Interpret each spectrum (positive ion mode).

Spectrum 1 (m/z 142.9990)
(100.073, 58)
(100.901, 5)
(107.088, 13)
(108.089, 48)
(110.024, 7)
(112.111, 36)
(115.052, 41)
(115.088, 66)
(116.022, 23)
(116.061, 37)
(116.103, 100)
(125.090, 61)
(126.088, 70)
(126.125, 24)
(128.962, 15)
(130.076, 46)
Unknown. Retention time: 140 s. Energy setting: 9.

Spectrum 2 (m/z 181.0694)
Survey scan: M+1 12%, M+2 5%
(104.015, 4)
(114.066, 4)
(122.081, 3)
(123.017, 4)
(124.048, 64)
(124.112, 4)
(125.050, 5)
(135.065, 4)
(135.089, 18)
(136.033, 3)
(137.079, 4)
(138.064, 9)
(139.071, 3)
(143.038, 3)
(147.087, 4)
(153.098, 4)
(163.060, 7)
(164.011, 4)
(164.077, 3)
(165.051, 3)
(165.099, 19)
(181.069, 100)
Ion formula probably C6H13O6+. Retention time: 144 s. Energy setting: 12.

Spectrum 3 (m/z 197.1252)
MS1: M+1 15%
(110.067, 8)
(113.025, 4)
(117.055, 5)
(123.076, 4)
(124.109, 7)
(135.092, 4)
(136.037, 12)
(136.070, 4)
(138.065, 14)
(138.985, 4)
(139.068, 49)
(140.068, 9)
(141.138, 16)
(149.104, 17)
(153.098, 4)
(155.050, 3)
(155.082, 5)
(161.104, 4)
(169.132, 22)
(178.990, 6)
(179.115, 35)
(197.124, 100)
Precursor loses H2O to 179.115. Fragments with one fitting formula: 141.138 C8H17N2+, 138.065 C6H8N3O+. Retention time: 145 s. Energy setting: 13.

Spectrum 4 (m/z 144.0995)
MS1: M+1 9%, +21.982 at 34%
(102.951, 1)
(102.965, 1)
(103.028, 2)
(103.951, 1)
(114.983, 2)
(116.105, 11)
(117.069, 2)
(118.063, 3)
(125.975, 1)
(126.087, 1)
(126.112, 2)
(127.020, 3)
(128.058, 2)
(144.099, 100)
Precursor loses CO to 116.105. Retention time: 148 s. Energy setting: 9.

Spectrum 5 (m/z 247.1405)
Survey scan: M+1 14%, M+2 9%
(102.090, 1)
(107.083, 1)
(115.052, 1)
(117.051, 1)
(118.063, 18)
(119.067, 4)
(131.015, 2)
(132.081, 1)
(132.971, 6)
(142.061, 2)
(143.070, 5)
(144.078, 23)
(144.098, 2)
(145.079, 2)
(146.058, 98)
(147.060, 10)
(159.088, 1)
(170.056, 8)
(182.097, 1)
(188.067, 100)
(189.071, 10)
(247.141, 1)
Precursor loses C3H9N to 188.067. Fragments with one fitting formula: 118.063 C8H8N+. Retention time: 167 s. Energy setting: 17.

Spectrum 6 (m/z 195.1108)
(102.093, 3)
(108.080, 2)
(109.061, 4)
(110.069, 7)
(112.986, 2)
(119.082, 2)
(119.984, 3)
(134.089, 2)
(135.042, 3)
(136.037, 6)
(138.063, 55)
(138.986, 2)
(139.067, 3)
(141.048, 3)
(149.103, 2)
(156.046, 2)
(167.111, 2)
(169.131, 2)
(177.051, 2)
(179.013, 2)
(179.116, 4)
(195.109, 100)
No confident match or formula. The spectrum may be mixed. Retention time: 176 s. Energy setting: 13.

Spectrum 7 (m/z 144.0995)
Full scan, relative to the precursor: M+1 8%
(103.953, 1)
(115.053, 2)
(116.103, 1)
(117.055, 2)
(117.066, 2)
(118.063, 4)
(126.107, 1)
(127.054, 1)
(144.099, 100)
No confident match or formula. Retention time: 178 s. Energy setting: 9.

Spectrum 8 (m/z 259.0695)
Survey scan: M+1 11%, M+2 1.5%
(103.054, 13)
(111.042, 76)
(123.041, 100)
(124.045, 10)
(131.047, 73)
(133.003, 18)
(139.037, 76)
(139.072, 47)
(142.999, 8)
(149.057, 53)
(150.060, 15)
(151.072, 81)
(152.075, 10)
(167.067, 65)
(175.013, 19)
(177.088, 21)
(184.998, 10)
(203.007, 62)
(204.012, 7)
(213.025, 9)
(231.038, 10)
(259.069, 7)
Precursor loses C2H4 to 231.038, C4H8 to 203.007. Fragments with one fitting formula: 103.054 C8H7+. Retention time: 189 s. Energy setting: 18.

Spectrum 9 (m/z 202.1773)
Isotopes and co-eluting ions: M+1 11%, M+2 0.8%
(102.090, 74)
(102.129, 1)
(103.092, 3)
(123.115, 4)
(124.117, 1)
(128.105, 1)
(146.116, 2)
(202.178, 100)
Likely 4-Hydroxy-1-(2-hydroxyethyl)-2,2,6,6-tetramethylpiperidine, CC1(C)CC(O)CC(C)(C)N1CCO (C11H23NO2, [M+H]+). Likely class: Piperidines. (p = 0.71). Retention time: 198 s. Energy setting: 14.
Assigned peaks: 102.090 = C5H12NO+ (C6H12O lost); 202.178 = C11H24NO2+ (precursor)
Structure candidates for C11H23NO2 [M+H]+, most likely first: 4-Hydroxy-1-(2-hydroxyethyl)-2,2,6,6-tetramethylpiperidine, CC1(C)CC(O)CC(C)(C)N1CCO (0.71); 1-(2-hydroxyethyl)-2,2,5,6-tetramethylpiperidin-4-ol, CC1C(O)CC(C)(C)N(CCO)C1C (0.03); other (0.26)

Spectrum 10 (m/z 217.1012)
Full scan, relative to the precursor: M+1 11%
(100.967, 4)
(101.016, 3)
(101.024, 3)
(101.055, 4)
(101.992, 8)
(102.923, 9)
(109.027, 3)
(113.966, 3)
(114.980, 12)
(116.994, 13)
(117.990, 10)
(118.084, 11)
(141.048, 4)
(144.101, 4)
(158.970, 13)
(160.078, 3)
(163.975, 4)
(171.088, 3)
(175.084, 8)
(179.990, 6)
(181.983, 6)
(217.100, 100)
No confident match or formula. Retention time: 202 s. Energy setting: 14.9.

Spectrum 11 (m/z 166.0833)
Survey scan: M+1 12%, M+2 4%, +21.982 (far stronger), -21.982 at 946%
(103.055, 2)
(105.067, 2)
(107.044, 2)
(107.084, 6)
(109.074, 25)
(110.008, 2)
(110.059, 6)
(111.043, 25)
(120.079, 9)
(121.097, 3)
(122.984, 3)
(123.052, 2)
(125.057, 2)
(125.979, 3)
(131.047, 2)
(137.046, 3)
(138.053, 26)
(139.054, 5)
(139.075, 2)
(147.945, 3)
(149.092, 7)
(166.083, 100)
Ion formula probably C7H13NNaO2+. This ion alone may not settle the call. Retention time: 206 s. Energy setting: 11.

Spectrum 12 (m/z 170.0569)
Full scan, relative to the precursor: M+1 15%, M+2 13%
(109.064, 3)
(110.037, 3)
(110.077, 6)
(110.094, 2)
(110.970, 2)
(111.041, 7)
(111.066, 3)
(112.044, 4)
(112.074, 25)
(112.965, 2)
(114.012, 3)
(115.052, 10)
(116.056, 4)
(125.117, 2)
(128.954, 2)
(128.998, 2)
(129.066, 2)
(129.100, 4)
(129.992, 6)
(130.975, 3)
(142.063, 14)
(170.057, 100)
Precursor loses CO to 142.063, C2H4O2 to 110.037. Fragments with one fitting formula: 142.063 C10H8N+. Retention time: 209 s. Energy setting: 11.

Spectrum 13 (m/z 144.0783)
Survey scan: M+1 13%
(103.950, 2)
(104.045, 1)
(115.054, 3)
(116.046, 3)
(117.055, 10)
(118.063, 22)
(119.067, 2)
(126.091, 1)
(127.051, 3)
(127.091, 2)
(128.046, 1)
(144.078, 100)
Precursor loses NH3 to 127.051, C2H4 to 116.046. Fragments with one fitting formula: 117.055 C5H9O3+. Retention time: 219 s. Energy setting: 9.

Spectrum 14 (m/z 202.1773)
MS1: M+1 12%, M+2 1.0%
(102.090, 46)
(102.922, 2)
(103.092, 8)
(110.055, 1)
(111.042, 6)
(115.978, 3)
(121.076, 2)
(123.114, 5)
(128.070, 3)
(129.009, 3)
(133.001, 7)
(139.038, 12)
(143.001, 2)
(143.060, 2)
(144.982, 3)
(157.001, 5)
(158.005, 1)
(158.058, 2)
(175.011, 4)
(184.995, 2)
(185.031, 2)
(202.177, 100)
Tentatively 4-Hydroxy-1-(2-hydroxyethyl)-2,2,6,6-tetramethylpiperidine, CC1(C)CC(O)CC(C)(C)N1CCO (C11H23NO2, [M+H]+). Likely class: Piperidines. This scan alone may not settle the call. (p = 0.57). Retention time: 234 s. Energy setting: 14.
Assigned peaks: 102.090 = C5H12NO+ (C6H12O lost); 202.177 = C11H24NO2+ (precursor)
Structure candidates for C11H23NO2 [M+H]+, most likely first: 4-Hydroxy-1-(2-hydroxyethyl)-2,2,6,6-tetramethylpiperidine, CC1(C)CC(O)CC(C)(C)N1CCO (0.57); 1-(2-hydroxyethyl)-2,2,5,6-tetramethylpiperidin-4-ol, CC1C(O)CC(C)(C)N(CCO)C1C (0.04); 1-hydroxy-2,2,6-trimethyl-6-propylpiperidin-4-ol, CCCC1(C)CC(O)CC(C)(C)N1O (0.03); other (0.36)

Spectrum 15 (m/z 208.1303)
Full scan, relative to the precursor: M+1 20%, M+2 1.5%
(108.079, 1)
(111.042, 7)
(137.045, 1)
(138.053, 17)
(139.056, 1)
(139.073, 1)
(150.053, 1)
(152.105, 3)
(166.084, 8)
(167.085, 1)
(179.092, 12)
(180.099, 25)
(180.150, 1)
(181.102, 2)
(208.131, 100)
Ion formula probably C12H18NO2+. This spectrum alone may not be enough to confirm it. Retention time: 244 s. Energy setting: 14.

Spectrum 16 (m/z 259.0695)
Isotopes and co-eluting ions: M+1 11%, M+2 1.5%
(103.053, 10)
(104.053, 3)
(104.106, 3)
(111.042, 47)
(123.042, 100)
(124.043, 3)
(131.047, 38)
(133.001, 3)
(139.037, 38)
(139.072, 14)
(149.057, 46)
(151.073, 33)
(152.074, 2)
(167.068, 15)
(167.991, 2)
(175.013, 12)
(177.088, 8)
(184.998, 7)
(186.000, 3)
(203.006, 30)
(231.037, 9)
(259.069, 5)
Precursor loses C4H8 to 203.006. Fragments with one fitting formula: 103.053 C8H7+. Retention time: 244 s. Energy setting: 18.

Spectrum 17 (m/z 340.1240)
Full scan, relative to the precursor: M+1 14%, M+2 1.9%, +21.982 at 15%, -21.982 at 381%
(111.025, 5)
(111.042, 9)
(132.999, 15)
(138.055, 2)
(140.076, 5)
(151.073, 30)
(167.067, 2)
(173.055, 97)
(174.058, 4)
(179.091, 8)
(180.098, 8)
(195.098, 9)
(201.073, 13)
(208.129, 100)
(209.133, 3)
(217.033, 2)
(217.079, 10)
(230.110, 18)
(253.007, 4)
No annotation. Retention time: 244 s. Energy setting: 25.

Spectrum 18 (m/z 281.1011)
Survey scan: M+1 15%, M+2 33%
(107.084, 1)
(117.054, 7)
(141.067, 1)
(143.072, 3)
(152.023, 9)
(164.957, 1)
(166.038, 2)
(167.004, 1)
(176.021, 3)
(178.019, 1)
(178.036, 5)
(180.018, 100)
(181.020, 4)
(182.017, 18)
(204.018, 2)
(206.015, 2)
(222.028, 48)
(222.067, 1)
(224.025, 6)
Candidate ion formulas, none certain: C15H13N4O2+, score 0.33. Precursor loses C3H9N to 222.028. Fragments with one fitting formula: 117.054 C5H9O3+. Retention time: 264 s. Energy setting: 20.

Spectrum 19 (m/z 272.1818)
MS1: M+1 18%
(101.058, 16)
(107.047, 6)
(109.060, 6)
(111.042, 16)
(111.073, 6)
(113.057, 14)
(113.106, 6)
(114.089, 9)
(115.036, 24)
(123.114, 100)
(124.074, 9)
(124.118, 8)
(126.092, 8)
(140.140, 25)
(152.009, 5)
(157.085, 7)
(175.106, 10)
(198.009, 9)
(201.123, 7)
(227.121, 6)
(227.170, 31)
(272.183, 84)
Ion formula probably C14H26NO4+. This scan alone may not settle the call. Some main peaks are unassigned, so the spectrum may be mixed. Retention time: 265 s. Energy setting: 19.

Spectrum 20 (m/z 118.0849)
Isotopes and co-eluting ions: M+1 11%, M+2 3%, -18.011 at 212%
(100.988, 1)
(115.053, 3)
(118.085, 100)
Ion formula probably C5H12NO2+. This scan alone may not settle the call. Retention time: 267 s. Energy setting: 7.

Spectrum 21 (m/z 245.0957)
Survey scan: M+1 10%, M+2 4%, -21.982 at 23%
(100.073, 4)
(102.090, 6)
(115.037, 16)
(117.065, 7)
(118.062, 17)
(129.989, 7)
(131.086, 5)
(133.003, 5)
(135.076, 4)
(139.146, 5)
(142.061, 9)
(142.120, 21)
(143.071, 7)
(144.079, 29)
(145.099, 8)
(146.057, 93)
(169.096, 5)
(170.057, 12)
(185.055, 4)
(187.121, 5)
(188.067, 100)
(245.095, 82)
Fragments with one fitting formula: 145.099 C11H13+, 117.065 C4H9N2O2+, 115.037 C5H7O3+. Retention time: 268 s. Energy setting: 17.

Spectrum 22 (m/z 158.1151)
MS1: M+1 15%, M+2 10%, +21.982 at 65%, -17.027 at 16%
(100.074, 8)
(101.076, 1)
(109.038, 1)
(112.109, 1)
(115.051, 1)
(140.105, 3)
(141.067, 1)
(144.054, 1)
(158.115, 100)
Precursor loses H2O to 140.105, CH2O2 to 112.109. Retention time: 279 s. Energy setting: 10.

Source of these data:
Source: Homo sapiens
Acquired on: Agilent 6550 QTOF
Sample metadata: clinical group: unexplained infertility; material: follicular fluid; method: RPLC positive mode; sample source: Follicular fluid; fertility status: UI
Title: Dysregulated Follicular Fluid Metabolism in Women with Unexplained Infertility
